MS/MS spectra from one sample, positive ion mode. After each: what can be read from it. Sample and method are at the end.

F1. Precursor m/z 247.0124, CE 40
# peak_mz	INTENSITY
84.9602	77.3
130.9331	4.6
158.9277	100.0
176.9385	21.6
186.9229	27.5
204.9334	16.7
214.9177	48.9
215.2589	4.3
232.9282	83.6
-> Likely inorganic or metal-containing ion. (p = 0.80) The spectrum may be mixed. Retention 719 s.

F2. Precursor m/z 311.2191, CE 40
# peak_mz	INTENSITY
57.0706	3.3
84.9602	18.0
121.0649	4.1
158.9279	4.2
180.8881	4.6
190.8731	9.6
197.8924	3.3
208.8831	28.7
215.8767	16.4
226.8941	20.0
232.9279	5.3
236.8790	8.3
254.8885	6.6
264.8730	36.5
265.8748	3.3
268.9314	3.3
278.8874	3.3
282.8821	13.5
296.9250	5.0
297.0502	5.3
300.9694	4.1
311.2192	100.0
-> By mass alone: 57.0706 C4H9+. No confident formula. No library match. The spectrum may be mixed. Retention 720 s.

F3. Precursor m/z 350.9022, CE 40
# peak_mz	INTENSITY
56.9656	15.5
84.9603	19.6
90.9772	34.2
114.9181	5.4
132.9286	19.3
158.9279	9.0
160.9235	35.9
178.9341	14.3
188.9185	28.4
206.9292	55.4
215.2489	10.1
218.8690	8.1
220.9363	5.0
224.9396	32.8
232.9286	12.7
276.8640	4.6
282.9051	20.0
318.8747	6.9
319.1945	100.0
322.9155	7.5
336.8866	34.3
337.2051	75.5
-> Likely inorganic or metal-containing ion. (p = 0.80) The spectrum may be mixed. Retention 720 s.

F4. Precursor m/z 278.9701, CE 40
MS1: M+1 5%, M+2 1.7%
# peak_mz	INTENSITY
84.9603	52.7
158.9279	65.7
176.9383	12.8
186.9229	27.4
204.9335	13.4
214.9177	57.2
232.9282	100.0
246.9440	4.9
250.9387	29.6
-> Likely inorganic or metal-containing ion. (p = 0.80). Retention 720 s.

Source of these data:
Organism: Triticum aestivum
Acquired on: Thermo Q Exactive HF-X Orbitrap
Sample metadata: extract: 80% methanol; method: positive polarity, C18; strain: Zhoumai 22; material: grain; sample source: wheat grains; chromatography: Reversed phase; Thermo Hypersil GOLD C18 (100 x 2.1mm, 1.9um)
Dataset: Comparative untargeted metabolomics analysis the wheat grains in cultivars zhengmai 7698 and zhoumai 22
